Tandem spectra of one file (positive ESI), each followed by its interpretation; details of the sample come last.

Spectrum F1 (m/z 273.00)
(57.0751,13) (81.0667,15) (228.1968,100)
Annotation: Reads as inorganic or metal-containing ion. This scan alone may not settle the call. tR 16.2 min.

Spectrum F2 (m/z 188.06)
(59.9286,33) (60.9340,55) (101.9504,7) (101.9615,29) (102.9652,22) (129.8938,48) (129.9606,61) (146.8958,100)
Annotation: Reads as inorganic or metal-containing ion. tR 16.2 min.

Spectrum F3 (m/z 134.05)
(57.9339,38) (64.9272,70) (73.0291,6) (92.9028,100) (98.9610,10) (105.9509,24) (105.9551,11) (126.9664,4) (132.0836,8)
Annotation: Reads as inorganic or metal-containing ion. tR 16.2 min.

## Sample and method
Source: Mus musculus
Acquired on: ABI Sciex 5600 TripleTOF
Preparation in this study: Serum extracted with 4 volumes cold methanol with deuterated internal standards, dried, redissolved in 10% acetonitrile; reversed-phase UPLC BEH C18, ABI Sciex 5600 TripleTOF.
Treatment: none (chow diet)
Genotype: Ahr knockout (Ahr-/-)
Material: serum
Run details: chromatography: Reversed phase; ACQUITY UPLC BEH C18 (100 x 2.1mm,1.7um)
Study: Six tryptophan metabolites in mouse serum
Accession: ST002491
